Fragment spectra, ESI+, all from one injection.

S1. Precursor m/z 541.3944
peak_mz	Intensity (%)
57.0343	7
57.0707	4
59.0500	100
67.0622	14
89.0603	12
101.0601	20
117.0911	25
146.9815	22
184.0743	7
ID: Likely PPG (9), CC(O)COC(C)COC(C)COC(C)COC(C)COC(C)COC(C)COC(C)COC(C)CO or a close isomer (C27H56O10, [M+H]+). Class: Organooxygen compounds. Elutes at 984 s.
Possible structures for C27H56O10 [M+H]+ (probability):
- 0.44 PPG (9), CC(O)COC(C)COC(C)COC(C)COC(C)COC(C)COC(C)COC(C)COC(C)CO
- 0.56 none of these
Fragment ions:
- 57.0343 = C3H5O+
- 57.0707 = C4H9+
- 59.0500 = C3H7O+
- 89.0603 = C4H9O2+
- 101.0601 = C5H9O2+
- 117.0911 = C6H13O2+

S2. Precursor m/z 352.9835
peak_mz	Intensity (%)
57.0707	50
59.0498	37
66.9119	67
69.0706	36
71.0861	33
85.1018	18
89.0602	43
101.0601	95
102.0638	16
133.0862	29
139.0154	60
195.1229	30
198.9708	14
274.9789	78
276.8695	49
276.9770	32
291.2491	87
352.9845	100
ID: By mass alone: 133.0862 C6H13O3+, 101.0601 C5H9O2+, 89.0602 C4H9O2+, 85.1018 C6H13+, 71.0861 C5H11+, 69.0706 C5H9+, 59.0498 C3H7O+. Commonly read as 133.0862 (polyethylene glycol unit), 89.0602 (polyethylene glycol unit), though other structures fit. Elutes at 985 s.

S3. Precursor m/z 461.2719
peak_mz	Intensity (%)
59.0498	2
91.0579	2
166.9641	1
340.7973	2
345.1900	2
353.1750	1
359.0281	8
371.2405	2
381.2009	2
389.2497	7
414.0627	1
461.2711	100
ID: Likely siloxane background ion. A better scan would help confirm this. Elutes at 986 s.

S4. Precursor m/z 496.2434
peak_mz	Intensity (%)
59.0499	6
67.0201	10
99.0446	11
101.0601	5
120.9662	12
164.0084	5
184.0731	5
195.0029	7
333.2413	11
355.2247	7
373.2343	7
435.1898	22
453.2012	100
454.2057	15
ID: C23H40NNaO7P+; most likely C23H40NO7P as [M+Na]+. No structure assigned. Class: Glycerophospholipids. Elutes at 986 s.
Fragment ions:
- 59.0499 = C3H7O+
- 99.0446 = C5H7O2+
- 101.0601 = C5H9O2+
- 164.0084 = C2H8NNaO4P+
- 195.0029 = C3H9NaO6P+
- 333.2413 = C19H34NaO3+
- 355.2247 = C21H32NaO3+
- 453.2012 = C21H35NaO7P+ loss of C2H5N

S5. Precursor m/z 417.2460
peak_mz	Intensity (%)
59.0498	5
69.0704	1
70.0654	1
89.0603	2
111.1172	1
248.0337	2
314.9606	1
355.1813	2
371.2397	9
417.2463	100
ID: By mass alone: 111.1172 C8H15+, 89.0603 C4H9O2+, 70.0654 C4H8N+, 69.0704 C5H9+. Commonly read as 89.0603 (polyethylene glycol unit), though other structures fit. Elutes at 986 s.

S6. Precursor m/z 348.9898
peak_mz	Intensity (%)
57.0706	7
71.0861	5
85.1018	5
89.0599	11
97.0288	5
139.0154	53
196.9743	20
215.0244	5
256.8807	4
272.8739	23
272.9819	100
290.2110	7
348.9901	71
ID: Likely Tris(1-chloro-2-propyl)phosphate, CC(CCl)OP(=O)(OC(C)CCl)OC(C)CCl or a close isomer (C9H18Cl3O4P, [M+Na]+). Class: Organic phosphoric acids and derivatives. Elutes at 987 s.
Possible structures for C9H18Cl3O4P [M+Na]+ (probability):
- 0.47 Tris(1-chloro-2-propyl)phosphate, CC(CCl)OP(=O)(OC(C)CCl)OC(C)CCl
- 0.09 Tris(3-chloropropyl) phosphate, O=P(OCCCCl)(OCCCCl)OCCCCl
- 0.06 Tris(2-chloropropyl) phosphate, CC(Cl)COP(=O)(OCC(C)Cl)OCC(C)Cl
- 0.05 bis(1-chloropropan-2-yl) 2-chloropropyl phosphate, CC(Cl)COP(=O)(OC(C)CCl)OC(C)CCl
- 0.33 none of these
Fragment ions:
- 57.0706 = C4H9+
- 71.0861 = C5H11+
- 85.1018 = C6H13+
- 272.9819 = C6H13Cl2NaO4P+ loss of C3H5Cl
- 348.9901 = C9H18Cl3NaO4P+ precursor

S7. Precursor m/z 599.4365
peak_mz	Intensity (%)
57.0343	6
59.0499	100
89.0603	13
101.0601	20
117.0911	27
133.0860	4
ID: Tentatively CC(O)COC(C)COC(C)COC(C)COC(C)COCC(C)OCC(C)OCC(C)OCC(C)OCC(C)O or a related isomer (C30H62O11, [M+H]+). Class: Organooxygen compounds. Elutes at 988 s.
Possible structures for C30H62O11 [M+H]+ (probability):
- 0.30 PPG (10), CC(O)COC(C)COC(C)COC(C)COC(C)COC(C)COC(C)COC(C)COC(C)COC(C)CO
- 0.13 CC(O)COC(C)COC(C)COC(C)COC(C)COCC(C)OCC(C)OCC(C)OCC(C)OCC(C)O
- 0.57 none of these
Fragment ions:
- 57.0343 = C3H5O+
- 59.0499 = C3H7O+
- 89.0603 = C4H9O2+
- 101.0601 = C5H9O2+
- 117.0911 = C6H13O2+
- 133.0860 = C6H13O3+

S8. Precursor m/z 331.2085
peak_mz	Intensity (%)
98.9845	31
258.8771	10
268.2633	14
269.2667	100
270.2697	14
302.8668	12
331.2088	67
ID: The ion is C15H32NaO6+. This ion alone may not settle the call. Much of the strong signal is not assigned to this ion. Elutes at 988 s.

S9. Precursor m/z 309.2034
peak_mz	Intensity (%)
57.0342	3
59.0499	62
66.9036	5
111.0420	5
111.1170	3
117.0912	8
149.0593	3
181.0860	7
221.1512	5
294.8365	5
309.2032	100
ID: [M+Na]+ of C16H30O4; best candidate, uncertain: 2,2,4-Trimethyl-1,3-pentadienol diisobutyrate, CC(C)C(=O)OCC(C)(C)C(OC(=O)C(C)C)C(C)C. Elutes at 988 s.
Possible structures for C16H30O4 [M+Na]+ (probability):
- 0.52 2,2,4-Trimethyl-1,3-pentadienol diisobutyrate, CC(C)C(=O)OCC(C)(C)C(OC(=O)C(C)C)C(C)C
- 0.48 none of these
Fragment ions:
- 57.0342 = C3H5O+
- 59.0499 = C3H7O+
- 111.0420 = C4H8NaO2+
- 111.1170 = C8H15+
- 117.0912 = C6H13O2+
- 221.1512 = C12H22NaO2+ loss of C4H8O2
- 309.2032 = C16H30NaO4+ precursor

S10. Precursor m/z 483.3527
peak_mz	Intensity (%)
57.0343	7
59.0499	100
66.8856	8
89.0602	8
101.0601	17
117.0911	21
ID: [M+H]+ of C24H50O9; best candidate, uncertain: PPG (8), CC(O)COC(C)COC(C)COC(C)COC(C)COC(C)COC(C)COC(C)CO. Elutes at 989 s.
Possible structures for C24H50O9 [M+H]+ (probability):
- 0.57 PPG (8), CC(O)COC(C)COC(C)COC(C)COC(C)COC(C)COC(C)COC(C)CO
- 0.43 none of these
Fragment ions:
- 57.0343 = C3H5O+
- 59.0499 = C3H7O+
- 89.0602 = C4H9O2+
- 101.0601 = C5H9O2+
- 117.0911 = C6H13O2+

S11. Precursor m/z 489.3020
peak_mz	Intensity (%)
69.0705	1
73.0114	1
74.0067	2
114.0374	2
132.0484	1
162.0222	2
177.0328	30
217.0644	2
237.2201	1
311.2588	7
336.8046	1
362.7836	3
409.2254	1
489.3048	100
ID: Best ion formula, uncertain: C23H46NaO9+. This ion alone may not settle the call. Elutes at 989 s.

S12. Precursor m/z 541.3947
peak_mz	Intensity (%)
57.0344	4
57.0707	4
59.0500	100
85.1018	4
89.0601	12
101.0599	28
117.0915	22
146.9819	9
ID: [M+H]+ of C27H56O10; best candidate, uncertain: PPG (9), CC(O)COC(C)COC(C)COC(C)COC(C)COC(C)COC(C)COC(C)COC(C)CO. Elutes at 990 s.
Possible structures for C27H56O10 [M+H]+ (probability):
- 0.70 PPG (9), CC(O)COC(C)COC(C)COC(C)COC(C)COC(C)COC(C)COC(C)COC(C)CO
- 0.30 none of these
Fragment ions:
- 57.0344 = C3H5O+
- 57.0707 = C4H9+
- 59.0500 = C3H7O+
- 85.1018 = C6H13+
- 89.0601 = C4H9O2+
- 101.0599 = C5H9O2+
- 117.0915 = C6H13O2+

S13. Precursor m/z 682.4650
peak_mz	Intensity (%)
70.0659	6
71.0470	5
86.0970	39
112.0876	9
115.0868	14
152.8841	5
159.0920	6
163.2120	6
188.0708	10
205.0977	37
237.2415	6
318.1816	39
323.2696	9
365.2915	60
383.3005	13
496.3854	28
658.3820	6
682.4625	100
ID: By mass alone: 159.0920 C10H11N2+, 115.0868 C5H11N2O+, 112.0876 C5H10N3+, 86.0970 C5H12N+. Commonly read as 86.0970 (leucine or isoleucine immonium), though other structures fit. Elutes at 990 s.

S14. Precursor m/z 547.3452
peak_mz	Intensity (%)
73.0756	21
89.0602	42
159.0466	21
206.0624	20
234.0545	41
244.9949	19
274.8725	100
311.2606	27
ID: The ion is C26H52NaO10+. This ion alone may not settle the call. Elutes at 991 s.

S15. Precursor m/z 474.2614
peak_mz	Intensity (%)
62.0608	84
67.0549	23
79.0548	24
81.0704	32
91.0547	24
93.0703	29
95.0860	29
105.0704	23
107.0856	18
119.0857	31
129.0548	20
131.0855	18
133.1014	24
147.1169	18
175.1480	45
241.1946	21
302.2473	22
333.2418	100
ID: The ion is C23H41NO7P+. Elutes at 991 s.
Fragment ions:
- 62.0608 = C2H8NO+
- 67.0549 = C5H7+
- 79.0548 = C6H7+
- 81.0704 = C6H9+
- 91.0547 = C7H7+
- 93.0703 = C7H9+
- 95.0860 = C7H11+
- 105.0704 = C8H9+
- 107.0856 = C8H11+
- 119.0857 = C9H11+
- 129.0548 = C6H9O3+
- 131.0855 = C10H11+
- 133.1014 = C10H13+
- 147.1169 = C11H15+
- 175.1480 = C13H19+

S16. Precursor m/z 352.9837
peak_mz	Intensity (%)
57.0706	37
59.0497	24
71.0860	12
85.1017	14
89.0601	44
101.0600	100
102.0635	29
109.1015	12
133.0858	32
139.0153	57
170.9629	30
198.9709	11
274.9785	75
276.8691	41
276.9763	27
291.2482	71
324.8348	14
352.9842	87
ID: By mass alone: 133.0858 C6H13O3+, 109.1015 C8H13+, 101.0600 C5H9O2+, 89.0601 C4H9O2+, 85.1017 C6H13+, 71.0860 C5H11+, 59.0497 C3H7O+. Commonly read as 133.0858 (polyethylene glycol unit), 89.0601 (polyethylene glycol unit), though other structures fit. Elutes at 992 s.

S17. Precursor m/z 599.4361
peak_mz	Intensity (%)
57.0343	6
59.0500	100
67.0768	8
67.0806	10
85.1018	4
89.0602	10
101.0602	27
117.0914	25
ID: Tentatively CC(O)COC(C)COC(C)COC(C)COC(C)COCC(C)OCC(C)OCC(C)OCC(C)OCC(C)O or a related isomer (C30H62O11, [M+H]+). Class: Organooxygen compounds. Elutes at 993 s.
Possible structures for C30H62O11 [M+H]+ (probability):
- 0.30 PPG (10), CC(O)COC(C)COC(C)COC(C)COC(C)COC(C)COC(C)COC(C)COC(C)COC(C)CO
- 0.13 CC(O)COC(C)COC(C)COC(C)COC(C)COCC(C)OCC(C)OCC(C)OCC(C)OCC(C)O
- 0.57 none of these
Fragment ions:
- 57.0343 = C3H5O+
- 59.0500 = C3H7O+
- 85.1018 = C6H13+
- 89.0602 = C4H9O2+
- 101.0602 = C5H9O2+
- 117.0914 = C6H13O2+

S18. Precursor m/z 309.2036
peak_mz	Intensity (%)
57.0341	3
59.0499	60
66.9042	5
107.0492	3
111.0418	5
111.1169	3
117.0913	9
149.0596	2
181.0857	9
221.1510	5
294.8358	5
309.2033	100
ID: [M+Na]+ of C16H30O4; best candidate, uncertain: 2,2,4-Trimethyl-1,3-pentadienol diisobutyrate, CC(C)C(=O)OCC(C)(C)C(OC(=O)C(C)C)C(C)C. Elutes at 994 s.
Possible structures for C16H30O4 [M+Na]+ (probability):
- 0.52 2,2,4-Trimethyl-1,3-pentadienol diisobutyrate, CC(C)C(=O)OCC(C)(C)C(OC(=O)C(C)C)C(C)C
- 0.48 none of these
Fragment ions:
- 57.0341 = C3H5O+
- 59.0499 = C3H7O+
- 107.0492 = C7H7O+
- 111.0418 = C4H8NaO2+
- 111.1169 = C8H15+
- 117.0913 = C6H13O2+
- 221.1510 = C12H22NaO2+ loss of C4H8O2
- 309.2033 = C16H30NaO4+ precursor

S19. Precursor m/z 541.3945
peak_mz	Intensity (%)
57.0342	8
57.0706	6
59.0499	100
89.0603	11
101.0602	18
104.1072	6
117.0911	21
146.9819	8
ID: Likely PPG (9), CC(O)COC(C)COC(C)COC(C)COC(C)COC(C)COC(C)COC(C)COC(C)CO or a close isomer (C27H56O10, [M+H]+). Class: Organooxygen compounds. Elutes at 995 s.
Possible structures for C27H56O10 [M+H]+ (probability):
- 0.44 PPG (9), CC(O)COC(C)COC(C)COC(C)COC(C)COC(C)COC(C)COC(C)COC(C)CO
- 0.56 none of these
Fragment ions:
- 57.0342 = C3H5O+
- 57.0706 = C4H9+
- 59.0499 = C3H7O+
- 89.0603 = C4H9O2+
- 101.0602 = C5H9O2+
- 117.0911 = C6H13O2+

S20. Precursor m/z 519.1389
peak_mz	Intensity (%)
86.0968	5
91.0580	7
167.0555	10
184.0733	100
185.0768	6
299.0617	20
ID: Likely metal adduct ion. Elutes at 996 s.

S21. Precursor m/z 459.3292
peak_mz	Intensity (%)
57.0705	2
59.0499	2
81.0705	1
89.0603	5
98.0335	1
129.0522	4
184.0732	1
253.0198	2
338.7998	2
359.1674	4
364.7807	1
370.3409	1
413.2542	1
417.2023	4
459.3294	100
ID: By mass alone: 89.0603 C4H9O2+, 81.0705 C6H9+, 57.0705 C4H9+. Commonly read as 89.0603 (polyethylene glycol unit), though other structures fit. Elutes at 996 s.

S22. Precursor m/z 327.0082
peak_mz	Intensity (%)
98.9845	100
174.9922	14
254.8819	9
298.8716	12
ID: Best ion formula, uncertain: C9H19Cl3O4P+. Elutes at 996 s.

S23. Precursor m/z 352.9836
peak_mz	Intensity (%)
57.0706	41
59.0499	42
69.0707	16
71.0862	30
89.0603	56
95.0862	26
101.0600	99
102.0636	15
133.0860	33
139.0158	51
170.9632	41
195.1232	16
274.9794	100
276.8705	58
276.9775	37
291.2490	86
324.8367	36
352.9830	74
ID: By mass alone: 133.0860 C6H13O3+, 101.0600 C5H9O2+, 95.0862 C7H11+, 89.0603 C4H9O2+, 71.0862 C5H11+. Commonly read as 133.0860 (polyethylene glycol unit), 89.0603 (polyethylene glycol unit), though other structures fit. Elutes at 997 s.

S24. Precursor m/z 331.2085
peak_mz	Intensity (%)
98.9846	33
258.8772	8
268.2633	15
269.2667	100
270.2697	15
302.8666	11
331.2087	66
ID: The ion is C15H32NaO6+. This ion alone may not settle the call. Much of the strong signal is not assigned to this ion. Elutes at 998 s.

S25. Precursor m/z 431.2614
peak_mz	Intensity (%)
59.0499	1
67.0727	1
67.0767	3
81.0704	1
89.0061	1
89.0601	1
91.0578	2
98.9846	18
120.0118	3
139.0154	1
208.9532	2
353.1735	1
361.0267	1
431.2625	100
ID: C20H40NaO8+; most likely C20H40O8 as [M+Na]+. No structure assigned. Class: Carboxylic acids and derivatives. This ion alone may not settle the call. Elutes at 999 s.
Fragment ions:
- 59.0499 = C3H7O+
- 81.0704 = C6H9+
- 89.0601 = C4H9O2+
- 431.2625 = C20H40NaO8+ precursor

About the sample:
Organism or sample type: Bathymodiolus brooksi
MS platform: Q Exactive
Preparation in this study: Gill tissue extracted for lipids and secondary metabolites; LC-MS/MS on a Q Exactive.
Material: gill tissue
Project: Bathymodiolus comp
Accession: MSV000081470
